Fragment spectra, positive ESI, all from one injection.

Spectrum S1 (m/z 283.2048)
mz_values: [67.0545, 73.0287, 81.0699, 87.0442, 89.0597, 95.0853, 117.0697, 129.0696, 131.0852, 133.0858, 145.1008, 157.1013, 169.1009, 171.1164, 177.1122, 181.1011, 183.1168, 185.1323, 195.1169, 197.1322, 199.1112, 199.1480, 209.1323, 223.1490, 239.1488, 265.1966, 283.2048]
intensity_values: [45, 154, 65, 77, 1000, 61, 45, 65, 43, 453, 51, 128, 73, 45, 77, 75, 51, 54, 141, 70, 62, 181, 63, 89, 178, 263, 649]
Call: The ion is C20H27O+. Some main peaks are unassigned, so the spectrum may be mixed. Retention time: 3.6 min.

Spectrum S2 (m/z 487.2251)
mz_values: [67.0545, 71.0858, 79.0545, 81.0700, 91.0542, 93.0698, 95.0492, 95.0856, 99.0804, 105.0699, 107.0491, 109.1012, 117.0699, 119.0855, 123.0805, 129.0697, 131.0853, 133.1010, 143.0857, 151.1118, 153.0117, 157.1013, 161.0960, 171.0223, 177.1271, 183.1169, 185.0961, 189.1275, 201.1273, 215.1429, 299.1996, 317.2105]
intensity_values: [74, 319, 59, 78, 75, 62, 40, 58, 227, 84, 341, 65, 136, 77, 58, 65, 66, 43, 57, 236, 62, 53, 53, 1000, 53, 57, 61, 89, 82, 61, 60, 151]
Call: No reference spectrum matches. Ranked ion formulas (unconfirmed): C34H31O3+ (91% of fragment height); C26H35N2O5S+ (100% of fragment height). The first would be C34H30O3 as [M+H]+. If C34H31O3+: main product ions: 215.1429 C15H19O+, 201.1273 C14H17O+, 189.1275 C13H17O+, 185.0961 C13H13O+, 183.1169 C14H15+, 177.1271 C12H17O+, 161.0960 C11H13O+, 157.1013 C12H13+, 151.1118 C10H15O+, 143.0857 C11H11+, 133.1010 C10H13+, 131.0853 C10H11+, 129.0697 C10H9+, 123.0805 C8H11O+, 119.0855 C9H11+, 117.0699 C9H9+, 109.1012 C8H13+, 107.0491 C7H7O+, 105.0699 C8H9+, 99.0804 C6H11O+, 95.0856 C7H11+, 95.0492 C6H7O+, 93.0698 C7H9+, 91.0542 C7H7+, 81.0700 C6H9+, 79.0545 C6H7+, 71.0858 C5H11+, 67.0545 C5H7+. Retention time: 3.5 min.

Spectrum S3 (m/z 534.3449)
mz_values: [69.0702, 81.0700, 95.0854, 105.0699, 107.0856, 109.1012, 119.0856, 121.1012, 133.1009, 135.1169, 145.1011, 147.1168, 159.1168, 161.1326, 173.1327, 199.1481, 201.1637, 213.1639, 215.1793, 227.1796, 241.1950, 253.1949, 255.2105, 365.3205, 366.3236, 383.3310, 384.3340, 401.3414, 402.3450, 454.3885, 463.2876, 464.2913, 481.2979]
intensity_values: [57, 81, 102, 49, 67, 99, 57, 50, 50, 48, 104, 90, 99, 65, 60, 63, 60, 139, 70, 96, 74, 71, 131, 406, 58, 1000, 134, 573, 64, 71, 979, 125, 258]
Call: Likely formula C27H48O7S ([M+NH4]+, ion C27H52NO7S+). Retention time: 3.6 min.

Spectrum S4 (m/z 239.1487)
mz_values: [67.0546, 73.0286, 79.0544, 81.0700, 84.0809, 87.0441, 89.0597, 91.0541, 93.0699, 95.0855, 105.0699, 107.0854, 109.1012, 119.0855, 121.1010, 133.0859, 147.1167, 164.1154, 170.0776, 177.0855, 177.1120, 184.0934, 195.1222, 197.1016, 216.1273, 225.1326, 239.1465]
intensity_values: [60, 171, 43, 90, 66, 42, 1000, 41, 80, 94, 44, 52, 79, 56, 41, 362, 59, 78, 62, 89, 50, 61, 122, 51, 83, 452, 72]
assignment: ["C5H7+ loss of C5H16O6", "C3H5O2+ loss of C7H18O4", "C6H7+ loss of C4H16O6", "C6H9+ loss of C4H14O6", null, "C4H7O2+ loss of C6H16O4", "C4H9O2+ loss of C6H14O4", "C7H7+ loss of C3H16O6", "C7H9+ loss of C3H14O6", "C7H11+ loss of C3H12O6", "C8H9+ loss of C2H14O6", "C8H11+ loss of C2H12O6", "C8H13+ loss of C2H10O6", "C9H11+ loss of CH12O6", "C9H13+ loss of CH10O6", "C6H13O3+ loss of C4H10O3", null, null, null, null, "C8H17O4+ loss of C2H6O2", null, "C8H19O5+ loss of C2H4O", "C7H17O6+ loss of C3H6", null, "C9H21O6+ loss of CH2", "precursor"]
Call: Likely pentaethylene glycol, OCCOCCOCCOCCOCCO (C10H22O6, [M+H]+). Retention time: 3.7 min.
Candidates for C10H22O6 [M+H]+, with the chance of each: pentaethylene glycol, OCCOCCOCCOCCOCCO (0.76); other (0.24)

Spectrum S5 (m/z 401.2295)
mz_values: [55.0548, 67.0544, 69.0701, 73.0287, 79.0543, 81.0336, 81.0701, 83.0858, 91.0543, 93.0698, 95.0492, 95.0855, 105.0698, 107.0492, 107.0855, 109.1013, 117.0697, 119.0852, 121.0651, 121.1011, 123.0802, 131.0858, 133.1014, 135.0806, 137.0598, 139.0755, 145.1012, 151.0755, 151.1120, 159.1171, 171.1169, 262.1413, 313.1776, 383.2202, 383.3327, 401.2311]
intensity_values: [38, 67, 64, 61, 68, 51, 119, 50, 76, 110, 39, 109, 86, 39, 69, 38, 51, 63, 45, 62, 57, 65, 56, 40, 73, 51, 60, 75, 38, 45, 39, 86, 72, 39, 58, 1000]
assignment: ["C4H7+", "C5H7+", "C5H9+", "C3H5O2+", "C6H7+", "C5H5O+", "C6H9+", "C6H11+", "C7H7+", "C7H9+", "C6H7O+", "C7H11+", "C8H9+", "C7H7O+", "C8H11+", "C8H13+", "C9H9+", "C9H11+", "C8H9O+", "C9H13+", "C8H11O+", "C10H11+", "C10H13+", "C9H11O+", "C8H9O2+", "C8H11O2+", "C11H13+", "C9H11O2+", "C10H15O+", "C12H15+", "C13H15+", null, "C18H26NaO3+ loss of C4H8O2", "C22H32NaO4+ loss of H2O", null, "precursor"]
Call: Best ion formula, uncertain: C22H34NaO5+. Retention time: 3.7 min.

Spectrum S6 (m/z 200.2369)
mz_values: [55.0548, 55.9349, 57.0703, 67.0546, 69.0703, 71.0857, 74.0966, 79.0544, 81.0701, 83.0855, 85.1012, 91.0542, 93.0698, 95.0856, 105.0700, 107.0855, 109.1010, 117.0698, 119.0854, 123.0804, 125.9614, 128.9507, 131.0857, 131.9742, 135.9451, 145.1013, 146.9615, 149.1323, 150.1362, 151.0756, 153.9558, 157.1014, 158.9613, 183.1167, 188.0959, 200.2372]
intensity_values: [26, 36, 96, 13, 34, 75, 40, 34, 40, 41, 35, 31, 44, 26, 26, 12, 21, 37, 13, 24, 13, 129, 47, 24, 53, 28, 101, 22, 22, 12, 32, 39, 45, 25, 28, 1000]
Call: Best ion formula, uncertain: C13H30N+. Retention time: 3.6 min.

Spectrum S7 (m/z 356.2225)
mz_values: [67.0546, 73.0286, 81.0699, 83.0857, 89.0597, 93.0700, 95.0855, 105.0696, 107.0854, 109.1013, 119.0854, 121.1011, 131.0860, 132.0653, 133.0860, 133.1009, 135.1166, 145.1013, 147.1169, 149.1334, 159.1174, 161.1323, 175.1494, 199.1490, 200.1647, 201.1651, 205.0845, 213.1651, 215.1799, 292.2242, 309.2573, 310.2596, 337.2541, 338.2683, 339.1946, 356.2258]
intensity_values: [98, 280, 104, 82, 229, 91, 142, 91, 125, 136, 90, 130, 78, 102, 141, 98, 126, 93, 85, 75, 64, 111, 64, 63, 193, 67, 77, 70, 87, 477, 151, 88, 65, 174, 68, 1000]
assignment: ["C5H7+", "C3H5O2+", "C6H9+", "C6H11+", null, "C7H9+", "C7H11+", "C8H9+", "C8H11+", "C8H13+", "C9H11+", "C9H13+", "C10H11+", "C5H10NO3+", null, "C10H13+", "C10H15+", "C11H13+", "C11H15+", null, "C12H15+ loss of C7H19NO3S", "C12H17+ loss of C7H17NO3S", null, null, "C11H22NO2+ loss of C8H12OS", null, null, null, "C16H23+ loss of C3H11NO3S", null, null, null, null, null, null, "precursor"]
Call: Best ion formula, uncertain: C19H34NO3S+. This scan alone may not settle the call. Retention time: 3.6 min.

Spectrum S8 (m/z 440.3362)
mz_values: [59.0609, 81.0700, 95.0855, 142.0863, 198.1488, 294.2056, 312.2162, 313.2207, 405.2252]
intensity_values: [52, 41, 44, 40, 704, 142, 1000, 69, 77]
assignment: [null, "C6H9+", "C7H11+", "C7H12NO2+", "C11H20NO2+", "C17H28NO3+ loss of C8H18O2", "C17H30NO4+ loss of C8H16O", null, null]
Call: The ion is C25H46NO5+. This scan alone may not settle the call. Retention time: 3.7 min.

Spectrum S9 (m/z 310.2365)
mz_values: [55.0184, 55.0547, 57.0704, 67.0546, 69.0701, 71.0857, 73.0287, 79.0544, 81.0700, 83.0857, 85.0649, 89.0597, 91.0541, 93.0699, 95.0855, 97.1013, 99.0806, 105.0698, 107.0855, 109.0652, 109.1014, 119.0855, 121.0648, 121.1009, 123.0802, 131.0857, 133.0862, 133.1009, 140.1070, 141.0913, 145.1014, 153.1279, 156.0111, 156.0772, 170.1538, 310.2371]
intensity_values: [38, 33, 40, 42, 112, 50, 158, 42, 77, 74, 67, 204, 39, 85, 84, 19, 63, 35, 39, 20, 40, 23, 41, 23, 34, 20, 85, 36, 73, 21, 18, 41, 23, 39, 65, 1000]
assignment: ["C3H3O+", "C4H7+", "C4H9+", "C5H7+", "C5H9+", "C5H11+", "C3H5O2+", "C6H7+", "C6H9+", "C6H11+", "C5H9O+", null, "C7H7+", "C7H9+", "C7H11+", "C7H13+", "C6H11O+", "C8H9+", "C8H11+", "C7H9O+", "C8H13+", "C9H11+ loss of C9H21NO3", "C8H9O+ loss of C10H23NO2", "C9H13+ loss of C9H19NO3", "C8H11O+ loss of C10H21NO2", "C10H11+ loss of C8H21NO3", null, "C10H13+ loss of C8H19NO3", "C8H14NO+ loss of C10H18O2", "C8H13O2+ loss of C10H19NO", "C11H13+ loss of C7H19NO3", "C10H17O+ loss of C8H15NO2", null, null, "C10H20NO+ loss of C8H12O2", "precursor"]
Call: Best ion formula, uncertain: C18H32NO3+. Retention time: 3.6 min.

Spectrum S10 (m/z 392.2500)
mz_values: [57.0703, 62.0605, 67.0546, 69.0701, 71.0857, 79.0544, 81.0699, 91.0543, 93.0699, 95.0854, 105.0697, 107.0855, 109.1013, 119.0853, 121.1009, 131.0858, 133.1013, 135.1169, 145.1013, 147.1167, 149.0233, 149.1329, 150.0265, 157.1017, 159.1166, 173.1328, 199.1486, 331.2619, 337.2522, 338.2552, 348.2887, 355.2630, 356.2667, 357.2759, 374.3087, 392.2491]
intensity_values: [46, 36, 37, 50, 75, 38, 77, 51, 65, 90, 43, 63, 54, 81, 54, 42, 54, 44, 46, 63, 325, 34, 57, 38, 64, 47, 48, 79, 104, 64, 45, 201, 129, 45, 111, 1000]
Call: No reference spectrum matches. No confident formula. Fragments with one fitting formula: 173.1328 C13H17+, 159.1166 C12H15+, 157.1017 C12H13+, 149.1329 C11H17+, 147.1167 C11H15+, 145.1013 C11H13+, 135.1169 C10H15+, 133.1013 C10H13+, 131.0858 C10H11+, 121.1009 C9H13+, 119.0853 C9H11+, 109.1013 C8H13+, 107.0855 C8H11+, 105.0697 C8H9+, 95.0854 C7H11+, 93.0699 C7H9+, 91.0543 C7H7+, 81.0699 C6H9+, 79.0544 C6H7+, 71.0857 C5H11+, 69.0701 C5H9+, 67.0546 C5H7+, 62.0605 C2H8NO+, 57.0703 C4H9+. Commonly read as 91.0543 (benzyl or tropylium), though other structures fit. Retention time: 3.7 min.

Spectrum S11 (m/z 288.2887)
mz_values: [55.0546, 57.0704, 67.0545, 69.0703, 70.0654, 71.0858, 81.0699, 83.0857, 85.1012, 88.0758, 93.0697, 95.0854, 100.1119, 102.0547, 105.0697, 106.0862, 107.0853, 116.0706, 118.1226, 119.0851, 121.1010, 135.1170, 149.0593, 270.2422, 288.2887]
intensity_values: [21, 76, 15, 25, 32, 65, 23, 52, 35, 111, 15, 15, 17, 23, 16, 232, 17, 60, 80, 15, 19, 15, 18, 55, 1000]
assignment: ["C4H7+", "C4H9+", "C5H7+", "C5H9+", "C4H8N+", "C5H11+", "C6H9+", "C6H11+", "C6H13+", "C4H10NO+", "C7H9+ loss of C10H29NO2", "C7H11+ loss of C10H27NO2", "C6H14N+ loss of C11H24O2", null, null, "C4H12NO2+ loss of C13H26", "C8H11+ loss of C9H27NO2", null, "C6H16NO+ loss of C11H22O", null, "C9H13+ loss of C8H25NO2", "C10H15+ loss of C7H23NO2", null, null, "precursor"]
Call: Best ion formula, uncertain: C17H38NO2+. Retention time: 3.6 min.
Candidates for C17H34O2 [M+NH4]+, with the chance of each: FA 17:0, CCCCCCCCCCCCCCCCC(=O)O (0.30); Methyl hexadecanoate, CCCCCCCCCCCCCCCC(=O)OC (0.17); other (0.53)

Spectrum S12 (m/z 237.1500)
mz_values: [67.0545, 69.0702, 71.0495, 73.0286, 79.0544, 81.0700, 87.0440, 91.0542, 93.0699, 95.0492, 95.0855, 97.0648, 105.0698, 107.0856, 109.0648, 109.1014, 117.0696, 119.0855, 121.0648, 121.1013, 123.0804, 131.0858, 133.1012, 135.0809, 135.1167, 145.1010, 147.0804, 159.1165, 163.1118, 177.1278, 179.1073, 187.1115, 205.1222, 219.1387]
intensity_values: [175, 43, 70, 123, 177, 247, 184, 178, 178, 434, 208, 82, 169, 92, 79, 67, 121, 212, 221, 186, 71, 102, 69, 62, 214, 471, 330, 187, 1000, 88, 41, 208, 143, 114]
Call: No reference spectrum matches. No confident formula. Losses from the precursor: H2O to 219.1387. Fragments with one fitting formula: 163.1118 C11H15O+, 159.1165 C12H15+, 145.1010 C11H13+, 135.1167 C10H15+, 135.0809 C9H11O+, 133.1012 C10H13+, 131.0858 C10H11+, 123.0804 C8H11O+, 121.1013 C9H13+, 121.0648 C8H9O+, 119.0855 C9H11+, 117.0696 C9H9+, 109.1014 C8H13+, 109.0648 C7H9O+, 107.0856 C8H11+, 105.0698 C8H9+, 97.0648 C6H9O+, 95.0855 C7H11+, 95.0492 C6H7O+, 93.0699 C7H9+, 91.0542 C7H7+, 87.0440 C4H7O2+, 81.0700 C6H9+, 79.0544 C6H7+, 73.0286 C3H5O2+, 71.0495 C4H7O+, 67.0545 C5H7+. Commonly read as 91.0542 (benzyl or tropylium), though other structures fit. Retention time: 3.7 min.

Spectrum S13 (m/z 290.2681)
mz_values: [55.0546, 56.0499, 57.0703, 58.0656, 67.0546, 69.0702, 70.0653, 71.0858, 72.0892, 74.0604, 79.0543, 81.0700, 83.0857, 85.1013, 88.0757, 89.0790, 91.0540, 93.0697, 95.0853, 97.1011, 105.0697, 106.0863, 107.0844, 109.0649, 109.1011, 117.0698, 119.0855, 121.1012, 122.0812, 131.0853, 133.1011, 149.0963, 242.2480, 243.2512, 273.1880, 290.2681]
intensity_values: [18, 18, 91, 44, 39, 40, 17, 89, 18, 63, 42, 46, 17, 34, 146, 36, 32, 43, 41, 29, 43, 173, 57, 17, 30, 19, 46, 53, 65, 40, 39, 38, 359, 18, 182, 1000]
assignment: ["C4H7+", "C3H6N+", "C4H9+", "C3H8N+", "C5H7+", "C5H9+", "C4H8N+", "C5H11+", null, "C3H8NO+", "C6H7+", "C6H9+", "C6H11+", "C6H13+", "C4H10NO+", null, "C7H7+ loss of C9H29NO3", "C7H9+ loss of C9H27NO3", "C7H11+ loss of C9H25NO3", "C7H13+ loss of C9H23NO3", "C8H9+ loss of C8H27NO3", "C4H12NO2+ loss of C12H24O", null, "C7H9O+ loss of C9H27NO2", "C8H13+ loss of C8H23NO3", null, "C9H11+ loss of C7H25NO3", "C9H13+ loss of C7H23NO3", "C4H12NO3+ loss of C12H24", null, "C10H13+ loss of C6H23NO3", null, "C15H32NO+ loss of CH4O2", null, null, "precursor"]
Call: Best ion formula, uncertain: C16H36NO3+. Retention time: 3.5 min.
Candidates for C16H32O3 [M+NH4]+, with the chance of each: 16-hydroxypalmitic acid, O=C(O)CCCCCCCCCCCCCCCO (0.10); hydroxyhexadecanoate, CCCCCCCCCCCCCCC(O)C(=O)O (0.04); other (0.86)

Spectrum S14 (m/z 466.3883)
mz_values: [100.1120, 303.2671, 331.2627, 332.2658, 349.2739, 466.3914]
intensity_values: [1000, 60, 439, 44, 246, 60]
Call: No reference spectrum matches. Ranked ion formulas (unconfirmed): C28H52NO4+ (68% of fragment height). Fragments with one fitting formula: 100.1120 C6H14N+. Retention time: 3.5 min.

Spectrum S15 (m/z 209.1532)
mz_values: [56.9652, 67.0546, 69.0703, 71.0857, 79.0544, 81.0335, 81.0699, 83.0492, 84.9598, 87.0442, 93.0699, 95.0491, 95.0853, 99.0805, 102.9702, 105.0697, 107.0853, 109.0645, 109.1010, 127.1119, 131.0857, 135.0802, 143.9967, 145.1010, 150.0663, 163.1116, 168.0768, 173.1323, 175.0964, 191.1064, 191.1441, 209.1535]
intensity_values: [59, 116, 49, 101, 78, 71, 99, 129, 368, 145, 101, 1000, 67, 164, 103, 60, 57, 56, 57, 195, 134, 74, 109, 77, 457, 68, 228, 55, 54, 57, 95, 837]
assignment: [null, "C5H7+ loss of C8H14O2", "C5H9+ loss of C8H12O2", "C5H11+ loss of C8H10O2", "C6H7+ loss of C7H14O2", "C5H5O+ loss of C8H16O", "C6H9+ loss of C7H12O2", "C5H7O+ loss of C8H14O", null, "C4H7O2+ loss of C9H14", "C7H9+ loss of C6H12O2", "C6H7O+ loss of C7H14O", "C7H11+ loss of C6H10O2", "C6H11O+ loss of C7H10O", null, "C8H9+ loss of C5H12O2", "C8H11+ loss of C5H10O2", "C7H9O+ loss of C6H12O", "C8H13+ loss of C5H8O2", "C8H15O+ loss of C5H6O", "C10H11+ loss of C3H10O2", "C9H11O+ loss of C4H10O", null, "C11H13+ loss of C2H8O2", null, "C11H15O+ loss of C2H6O", null, "C13H17+ loss of 2 H2O", null, null, null, "precursor"]
Call: Best ion formula, uncertain: C13H21O2+. Retention time: 3.6 min.

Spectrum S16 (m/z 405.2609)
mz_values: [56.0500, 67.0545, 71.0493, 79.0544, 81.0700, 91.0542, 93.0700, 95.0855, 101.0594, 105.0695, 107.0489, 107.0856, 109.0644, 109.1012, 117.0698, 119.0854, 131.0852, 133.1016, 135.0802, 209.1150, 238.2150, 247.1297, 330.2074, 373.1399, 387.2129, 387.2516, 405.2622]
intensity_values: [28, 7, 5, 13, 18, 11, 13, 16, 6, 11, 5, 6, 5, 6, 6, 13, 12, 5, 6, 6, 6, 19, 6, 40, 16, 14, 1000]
assignment: [null, "C5H7+", "C4H7O+", "C6H7+", "C6H9+", "C7H7+", "C7H9+", "C7H11+", "C5H9O2+", "C8H9+", "C7H7O+", "C8H11+", "C7H9O+", "C8H13+", "C9H9+", "C9H11+", "C10H11+", "C10H13+", "C9H11O+", "C10H18NaO3+ loss of C12H20O2", null, "C13H20NaO3+ loss of C9H18O2", null, null, null, "C22H36NaO4+ loss of H2O", "precursor"]
Call: Best ion formula, uncertain: C22H38NaO5+. This scan alone may not settle the call. Retention time: 3.6 min.

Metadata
Source given for the study: environmental samples
MS platform: Q Exactive
Preparation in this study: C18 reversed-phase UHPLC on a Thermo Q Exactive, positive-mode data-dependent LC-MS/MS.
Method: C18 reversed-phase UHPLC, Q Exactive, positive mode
Project: EMP 500 Metabolomics
